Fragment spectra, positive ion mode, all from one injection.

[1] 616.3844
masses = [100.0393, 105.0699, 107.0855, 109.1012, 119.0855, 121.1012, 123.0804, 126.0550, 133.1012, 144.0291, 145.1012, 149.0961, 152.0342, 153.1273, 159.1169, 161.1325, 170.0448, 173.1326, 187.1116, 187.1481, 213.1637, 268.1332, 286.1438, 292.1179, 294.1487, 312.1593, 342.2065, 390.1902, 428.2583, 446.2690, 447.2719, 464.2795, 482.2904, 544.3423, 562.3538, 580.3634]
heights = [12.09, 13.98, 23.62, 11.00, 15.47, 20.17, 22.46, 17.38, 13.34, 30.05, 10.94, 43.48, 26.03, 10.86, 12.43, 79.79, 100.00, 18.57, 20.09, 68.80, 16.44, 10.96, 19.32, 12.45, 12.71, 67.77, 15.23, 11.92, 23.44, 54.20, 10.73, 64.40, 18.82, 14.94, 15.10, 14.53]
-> Likely formula C35H53NO8 ([M+H]+, ion C35H54NO8+). Observed at 447 s.
Annotated peaks: 100.0393 C4H6NO2+; 105.0699 C8H9+; 107.0855 C8H11+; 109.1012 C8H13+; 119.0855 C9H11+; 121.1012 C9H13+; 123.0804 C8H11O+; 126.0550 C6H8NO2+; 133.1012 C10H13+; 144.0291 C5H6NO4+; 145.1012 C11H13+; 149.0961 C10H13O+; 152.0342 C7H6NO3+; 153.1273 C10H17O+; 159.1169 C12H15+; 161.1325 C12H17+; 170.0448 C7H8NO4+; 173.1326 C13H17+; 187.1116 C13H15O+; 187.1481 C14H19+; 213.1637 C16H21+; 268.1332 C17H18NO2+; 286.1438 C17H20NO3+; 292.1179 C15H18NO5+; 294.1487 C19H20NO2+; 312.1593 C19H22NO3+; 342.2065 C21H28NO3+; 390.1902 C21H28NO6+; 482.2904 C29H40NO5+; 544.3423 C35H46NO4+ loss of H8O4; 562.3538 C35H48NO5+ loss of 3 H2O; 580.3634 C35H50NO6+ loss of 2 H2O

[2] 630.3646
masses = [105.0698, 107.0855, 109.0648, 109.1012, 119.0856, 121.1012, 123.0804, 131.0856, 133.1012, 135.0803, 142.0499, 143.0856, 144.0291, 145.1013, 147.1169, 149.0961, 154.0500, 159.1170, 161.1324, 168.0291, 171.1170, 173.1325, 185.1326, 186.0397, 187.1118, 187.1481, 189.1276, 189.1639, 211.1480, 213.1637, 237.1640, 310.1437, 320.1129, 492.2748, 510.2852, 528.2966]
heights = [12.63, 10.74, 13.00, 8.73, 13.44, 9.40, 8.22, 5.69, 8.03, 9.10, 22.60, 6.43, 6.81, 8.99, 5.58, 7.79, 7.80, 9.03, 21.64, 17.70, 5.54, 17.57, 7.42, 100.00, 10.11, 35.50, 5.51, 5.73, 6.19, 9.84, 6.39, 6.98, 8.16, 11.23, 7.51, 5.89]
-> Best ion formula, uncertain: C35H52NO9+. This ion alone may not settle the call. Observed at 452 s.
Annotated peaks: 105.0698 C8H9+; 107.0855 C8H11+; 109.0648 C7H9O+; 109.1012 C8H13+; 119.0856 C9H11+; 121.1012 C9H13+; 123.0804 C8H11O+; 131.0856 C10H11+; 133.1012 C10H13+; 135.0803 C9H11O+; 142.0499 C6H8NO3+; 143.0856 C11H11+; 144.0291 C5H6NO4+; 145.1013 C11H13+; 147.1169 C11H15+; 149.0961 C10H13O+; 154.0500 C7H8NO3+; 159.1170 C12H15+; 161.1324 C12H17+; 168.0291 C7H6NO4+; 171.1170 C13H15+; 173.1325 C13H17+; 185.1326 C14H17+; 186.0397 C7H8NO5+; 187.1118 C13H15O+; 187.1481 C14H19+; 189.1276 C13H17O+; 189.1639 C14H21+; 211.1480 C16H19+; 213.1637 C16H21+; 237.1640 C18H21+; 310.1437 C19H20NO3+; 320.1129 C16H18NO6+; 510.2852 C30H40NO6+; 528.2966 C30H42NO7+

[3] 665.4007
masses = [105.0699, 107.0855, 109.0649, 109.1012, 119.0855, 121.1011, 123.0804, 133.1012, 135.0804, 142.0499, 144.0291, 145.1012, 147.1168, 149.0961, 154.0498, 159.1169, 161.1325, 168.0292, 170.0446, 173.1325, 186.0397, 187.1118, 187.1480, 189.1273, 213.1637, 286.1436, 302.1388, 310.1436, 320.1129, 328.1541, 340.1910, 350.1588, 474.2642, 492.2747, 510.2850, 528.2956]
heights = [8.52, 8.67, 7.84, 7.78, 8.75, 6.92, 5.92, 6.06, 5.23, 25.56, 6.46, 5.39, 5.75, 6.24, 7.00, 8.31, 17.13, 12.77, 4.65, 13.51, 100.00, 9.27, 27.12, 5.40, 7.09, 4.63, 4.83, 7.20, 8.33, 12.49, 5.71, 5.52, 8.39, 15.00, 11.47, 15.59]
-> Likely formula C35H53NO10 ([M+NH4]+, ion C35H57N2O10+). Observed at 452 s.
Annotated peaks: 105.0699 C8H9+; 107.0855 C8H11+; 109.0649 C7H9O+; 109.1012 C8H13+; 119.0855 C9H11+; 121.1011 C9H13+; 123.0804 C8H11O+; 133.1012 C10H13+; 135.0804 C9H11O+; 142.0499 C6H8NO3+; 144.0291 C5H6NO4+; 145.1012 C11H13+; 147.1168 C11H15+; 149.0961 C10H13O+; 154.0498 C7H8NO3+; 159.1169 C12H15+; 161.1325 C12H17+; 168.0292 C7H6NO4+; 170.0446 C7H8NO4+; 173.1325 C13H17+; 186.0397 C7H8NO5+; 187.1118 C13H15O+; 187.1480 C14H19+; 189.1273 C13H17O+; 213.1637 C16H21+; 286.1436 C17H20NO3+; 302.1388 C17H20NO4+; 310.1436 C19H20NO3+; 320.1129 C16H18NO6+; 328.1541 C19H22NO4+; 340.1910 C21H26NO3+; 350.1588 C18H24NO6+; 510.2850 C27H42O9+•; 528.2956 C27H44O10+•

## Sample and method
Species: Streptomyces sp.
Mass spectrometer: Q Exactive
Medium: ISP-2 agar
Time: 14 days
Extract: methanol
Method: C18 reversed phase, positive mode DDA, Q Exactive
Material: culture extract
Data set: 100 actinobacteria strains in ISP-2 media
